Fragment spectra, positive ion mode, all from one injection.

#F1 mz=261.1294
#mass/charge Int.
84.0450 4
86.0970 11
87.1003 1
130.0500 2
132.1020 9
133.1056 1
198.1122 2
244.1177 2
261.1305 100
Reads as inorganic or metal-containing ion. A better scan would help confirm this. (p = 0.70). Elutes at 1.1 min.

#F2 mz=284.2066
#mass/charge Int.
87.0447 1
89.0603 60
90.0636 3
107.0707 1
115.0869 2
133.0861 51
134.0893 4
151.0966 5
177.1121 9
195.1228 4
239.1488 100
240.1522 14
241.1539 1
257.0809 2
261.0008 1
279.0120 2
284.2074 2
Tentatively 3,6,9,12,15-Pentaoxaheptadecan-1-ol, CCOCCOCCOCCOCCOCCO (C12H26O6, [M+NH4]+). Class: Organooxygen compounds. (p = 0.55). Elutes at 1.1 min.
Peak assignments: 89.0603: C4H9O2+; 133.0861: C6H13O3+; 151.0966: C6H15O4+; 239.1488: C10H23O6+; 284.2074: C12H30NO6+ precursor
Ranked candidates for C12H26O6 [M+NH4]+: 0.55 3,6,9,12,15-Pentaoxaheptadecan-1-ol, CCOCCOCCOCCOCCOCCO; 0.45 other

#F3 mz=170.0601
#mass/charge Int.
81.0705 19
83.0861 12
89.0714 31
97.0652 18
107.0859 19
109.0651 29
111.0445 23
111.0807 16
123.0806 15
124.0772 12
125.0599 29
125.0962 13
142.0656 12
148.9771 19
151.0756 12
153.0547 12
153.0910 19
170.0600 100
Ion formula C11H8NO+; adduct and structure open. Another ion of the same compound would help confirm this. Much of the strong signal is not assigned to this ion. Elutes at 1.1 min.

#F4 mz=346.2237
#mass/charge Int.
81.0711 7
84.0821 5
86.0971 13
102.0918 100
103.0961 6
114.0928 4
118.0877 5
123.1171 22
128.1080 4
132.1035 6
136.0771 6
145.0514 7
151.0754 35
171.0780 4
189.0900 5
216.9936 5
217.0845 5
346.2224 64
C17H32NO6+; most likely C17H31NO6 as [M+H]+. No structure assigned. A better scan would help confirm this. (p = 0.78). Elutes at 1.1 min.
Peak assignments: 86.0971: C5H12N+; 102.0918: C5H12NO+; 123.1171: C9H15+; 128.1080: C7H14NO+; 151.0754: C9H11O2+; 346.2224: C17H32NO6+ precursor
Ranked candidates for C17H31NO6 [M+H]+: 0.11 CC1(C)CC(OC(=O)CCC(=O)OCCO)CC(C)(C)N1CCO (in silico); 0.04 CC1(C)CC(OCCOC(=O)CCC(=O)O)CC(C)(C)N1CCO (in silico); 0.85 other

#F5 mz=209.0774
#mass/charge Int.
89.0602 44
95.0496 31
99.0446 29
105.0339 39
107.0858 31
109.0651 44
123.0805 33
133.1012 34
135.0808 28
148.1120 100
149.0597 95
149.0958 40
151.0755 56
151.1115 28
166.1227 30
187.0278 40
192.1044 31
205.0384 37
Small ions: 109.0651 C7H9O+, 107.0858 C8H11+, 99.0446 C5H7O2+, 95.0496 C6H7O+, 89.0602 C4H9O2+. Commonly read as 89.0602 (polyethylene glycol unit), though other structures fit. Elutes at 1.1 min.

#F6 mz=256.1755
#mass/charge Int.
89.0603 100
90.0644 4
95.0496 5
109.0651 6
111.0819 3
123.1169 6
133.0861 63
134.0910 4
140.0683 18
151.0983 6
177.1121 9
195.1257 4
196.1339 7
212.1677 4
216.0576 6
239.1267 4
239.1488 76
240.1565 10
[M+NH4]+ of C10H22O6, probably pentaethylene glycol, OCCOCCOCCOCCOCCO. Class: Organooxygen compounds. (p = 0.81). Elutes at 1.1 min.
Peak assignments: 89.0603: C4H9O2+ (*CCOCCO); 95.0496: C6H7O+; 109.0651: C7H9O+; 123.1169: C9H15+; 133.0861: C6H13O3+ (*CCOCCOCCO); 177.1121: C8H17O4+ (*CCOCCOCCOCCO); 239.1488: C10H23O6+
Ranked candidates for C10H22O6 [M+NH4]+: 0.81 pentaethylene glycol, OCCOCCOCCOCCOCCO; 0.19 other

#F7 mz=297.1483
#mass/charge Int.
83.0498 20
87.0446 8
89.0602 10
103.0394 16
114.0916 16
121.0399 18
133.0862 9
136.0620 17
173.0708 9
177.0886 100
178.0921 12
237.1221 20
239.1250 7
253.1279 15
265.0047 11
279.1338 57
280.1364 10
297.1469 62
Small ions: 136.0620 C5H6N5+, 133.0862 C6H13O3+, 114.0916 C6H12NO+, 103.0394 C4H7O3+, 89.0602 C4H9O2+, 87.0446 C4H7O2+, 83.0498 C5H7O+. Commonly read as 136.0620 (protonated adenine), though other structures fit. Elutes at 1.1 min.

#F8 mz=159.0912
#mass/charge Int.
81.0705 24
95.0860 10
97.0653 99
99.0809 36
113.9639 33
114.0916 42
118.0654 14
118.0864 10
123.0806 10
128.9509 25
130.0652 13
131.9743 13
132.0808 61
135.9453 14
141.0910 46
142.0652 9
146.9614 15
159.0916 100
Best ion formula, uncertain: C10H11N2+. A better scan would help confirm this. Much of the strong signal is not assigned to this ion. Elutes at 1.1 min.

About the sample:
Listed for the study as a whole: Homo sapiens, environmental samples
MS platform: Orbitrap (Q-Exactive)
Study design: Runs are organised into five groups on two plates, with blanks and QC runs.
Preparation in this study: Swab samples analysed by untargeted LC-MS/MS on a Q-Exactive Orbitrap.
Material: swab
